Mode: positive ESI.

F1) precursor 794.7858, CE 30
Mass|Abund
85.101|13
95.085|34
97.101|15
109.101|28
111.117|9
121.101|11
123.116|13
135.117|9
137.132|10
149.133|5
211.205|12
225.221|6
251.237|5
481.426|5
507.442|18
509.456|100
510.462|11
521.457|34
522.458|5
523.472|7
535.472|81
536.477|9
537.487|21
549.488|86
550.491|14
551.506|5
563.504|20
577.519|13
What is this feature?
By mass alone: 149.133 C11H17+, 137.132 C10H17+, 135.117 C10H15+, 123.116 C9H15+, 121.101 C9H13+, 111.117 C8H15+, 109.101 C8H13+, 97.101 C7H13+, 95.085 C7H11+, 85.101 C6H13+. Formula: undetermined. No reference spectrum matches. The spectrum may be mixed. Elutes at 1247 s.

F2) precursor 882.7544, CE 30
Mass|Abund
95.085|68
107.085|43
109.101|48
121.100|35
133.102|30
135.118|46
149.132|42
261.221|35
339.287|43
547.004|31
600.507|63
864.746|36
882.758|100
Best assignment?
Tentative composition C56H100NO6+. Elutes at 1247 s.
Fragment ions: 95.085 C7H11+; 107.085 C8H11+; 109.101 C8H13+; 121.100 C9H13+; 133.102 C10H13+; 149.132 C11H17+; 261.221 C18H29O+; 882.758 C56H100NO6+ (precursor)

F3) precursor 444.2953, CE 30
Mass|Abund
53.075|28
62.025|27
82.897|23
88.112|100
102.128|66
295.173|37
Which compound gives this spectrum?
By mass alone: 102.128 C6H16N+, 88.112 C5H14N+. Formula: undetermined. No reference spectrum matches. Elutes at 1248 s.

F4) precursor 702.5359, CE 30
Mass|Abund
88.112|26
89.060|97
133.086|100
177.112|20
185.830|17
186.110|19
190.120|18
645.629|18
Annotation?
By mass alone: 89.060 C4H9O2+, 88.112 C5H14N+. Formula: undetermined. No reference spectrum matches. Elutes at 1248 s.

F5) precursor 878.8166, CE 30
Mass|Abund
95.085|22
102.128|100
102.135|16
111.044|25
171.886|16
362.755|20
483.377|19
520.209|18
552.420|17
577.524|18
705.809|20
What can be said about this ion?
Tentative composition C55H108NO6+. Class: Glycerolipids. Elutes at 1248 s.
Fragment ions: 95.085 C7H11+; 111.044 C6H7O2+

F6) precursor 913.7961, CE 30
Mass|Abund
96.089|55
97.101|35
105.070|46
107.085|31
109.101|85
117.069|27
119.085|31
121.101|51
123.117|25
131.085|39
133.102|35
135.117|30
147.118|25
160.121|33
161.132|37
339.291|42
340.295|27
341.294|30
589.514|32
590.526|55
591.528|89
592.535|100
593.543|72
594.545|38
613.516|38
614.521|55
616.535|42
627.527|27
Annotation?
Ion formula C57H105N2O6+; adduct and structure open. This ion alone may not settle the call. Elutes at 1249 s.
Fragment ions: 97.101 C7H13+; 105.070 C8H9+; 107.085 C8H11+; 109.101 C8H13+; 117.069 C9H9+; 119.085 C9H11+; 121.101 C9H13+; 123.117 C9H15+; 131.085 C10H11+; 133.102 C10H13+; 135.117 C10H15+; 161.132 C12H17+; 339.291 C24H37N+•; 589.514 C33H69N2O6+; 590.526 C38H70O4+•; 594.545 C37H72NO4+; 613.516 C35H69N2O6+

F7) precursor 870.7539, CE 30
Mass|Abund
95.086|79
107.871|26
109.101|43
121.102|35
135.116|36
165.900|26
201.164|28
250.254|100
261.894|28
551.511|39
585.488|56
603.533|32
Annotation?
Tentative composition C55H100NO6+. Elutes at 1249 s.
Fragment ions: 95.086 C7H11+; 109.101 C8H13+; 121.102 C9H13+; 135.116 C10H15+; 201.164 C15H21+; 585.488 C38H65O4+; 603.533 C39H71O4+

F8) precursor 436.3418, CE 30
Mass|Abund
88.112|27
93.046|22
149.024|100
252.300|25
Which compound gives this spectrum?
Tentative composition C26H46NO4+. Class: Benzene and substituted derivatives. Elutes at 1249 s.
Fragment ions: 149.024 C8H5O3+

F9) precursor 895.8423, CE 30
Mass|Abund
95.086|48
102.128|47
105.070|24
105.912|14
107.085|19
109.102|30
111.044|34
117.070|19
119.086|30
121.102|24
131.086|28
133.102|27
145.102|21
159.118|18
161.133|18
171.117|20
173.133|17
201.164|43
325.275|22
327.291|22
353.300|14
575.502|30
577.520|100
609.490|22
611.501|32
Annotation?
Ion formula C55H111N2O6+; adduct and structure open. This ion alone may not settle the call. Elutes at 1249 s.
Fragment ions: 95.086 C7H11+; 102.128 C6H16N+; 105.070 C8H9+; 107.085 C8H11+; 109.102 C8H13+; 111.044 C6H7O2+; 117.070 C9H9+; 119.086 C9H11+; 121.102 C9H13+; 131.086 C10H11+; 133.102 C10H13+; 145.102 C11H13+; 161.133 C12H17+; 171.117 C13H15+; 173.133 C13H17+; 325.275 C23H35N+•; 327.291 C23H37N+•

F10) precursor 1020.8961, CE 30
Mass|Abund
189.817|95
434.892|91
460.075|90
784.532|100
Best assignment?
Tentative composition C66H118NO6+. Some main peaks are unassigned, so the spectrum may be mixed. Elutes at 1249 s.

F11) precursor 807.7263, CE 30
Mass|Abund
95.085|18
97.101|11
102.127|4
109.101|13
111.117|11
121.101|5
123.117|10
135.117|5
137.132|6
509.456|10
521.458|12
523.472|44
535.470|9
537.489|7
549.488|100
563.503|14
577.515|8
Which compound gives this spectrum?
Tentative composition C50H96NO6+. The spectrum may be mixed. Elutes at 1249 s.

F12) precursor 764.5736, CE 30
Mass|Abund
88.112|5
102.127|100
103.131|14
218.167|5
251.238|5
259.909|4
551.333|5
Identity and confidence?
By mass alone: 102.127 C6H16N+, 88.112 C5H14N+. Formula: undetermined. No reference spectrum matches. Elutes at 1249 s.

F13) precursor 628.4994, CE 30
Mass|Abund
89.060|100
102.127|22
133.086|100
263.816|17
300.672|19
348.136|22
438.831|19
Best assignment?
Tentative composition C32H70NO10+. Elutes at 1249 s.
Fragment ions: 89.060 C4H9O2+; 133.086 C6H13O3+

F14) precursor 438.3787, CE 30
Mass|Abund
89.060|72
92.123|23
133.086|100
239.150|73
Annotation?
Tentative composition C23H52NO6+. This scan alone may not settle the call. Elutes at 1249 s.
Chance of each structure for C23H48O6 [M+NH4]+: 2-[2-[2-[2-(2-tridecoxyethoxy)ethoxy]ethoxy]ethoxy]ethanol, CCCCCCCCCCCCCOCCOCCOCCOCCOCCO, p=15%; CCC(CCCCCCOCCOCCOCCOCCOCCO)CC(C)C, p=3%; not listed, p=82%

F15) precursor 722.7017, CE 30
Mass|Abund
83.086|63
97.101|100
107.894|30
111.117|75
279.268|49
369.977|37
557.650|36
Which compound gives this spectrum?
Tentative composition C46H92NO4+. This scan alone may not settle the call. Elutes at 1250 s.
Fragment ions: 83.086 C6H11+; 97.101 C7H13+; 111.117 C8H15+; 279.268 C19H35O+

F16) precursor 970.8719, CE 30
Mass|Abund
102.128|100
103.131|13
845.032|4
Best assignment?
Tentative composition C62H114NO6+. What was isolated is the M+2 isotope of that ion. Elutes at 1250 s.

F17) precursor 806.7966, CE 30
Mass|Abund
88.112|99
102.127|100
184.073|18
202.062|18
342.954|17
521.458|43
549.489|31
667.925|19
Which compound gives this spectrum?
By mass alone: 102.127 C6H16N+, 88.112 C5H14N+. Formula: undetermined. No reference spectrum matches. Elutes at 1251 s.

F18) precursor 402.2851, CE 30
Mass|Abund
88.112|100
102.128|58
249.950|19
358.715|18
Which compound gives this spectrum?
Tentative composition C21H40NO6+. Elutes at 1251 s.
Fragment ions: 88.112 C5H14N+; 102.128 C6H16N+

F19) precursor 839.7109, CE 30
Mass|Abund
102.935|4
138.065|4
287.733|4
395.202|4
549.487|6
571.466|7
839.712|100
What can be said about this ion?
Tentative composition C52H96NaO6+. This scan alone may not settle the call. The spectrum may be mixed. Elutes at 1251 s.

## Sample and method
Sample origin: Caenorhabditis elegans
Acquired on: Thermo Orbitrap ID-X Tribrid
Run details: time: day 1 adult; material: whole worms (day 1 adults); method: positive mode lipidomics, C18; medium: NGM plates with OP50, 51 mM NaCl; genotype: osm-8(dr170) ptr-23(dr180) double mutant; chromatography: Reversed phase; Thermo Accucore Vanquish C18+ UHPLC (100 x 2.1mm, 1.5um)
Dataset: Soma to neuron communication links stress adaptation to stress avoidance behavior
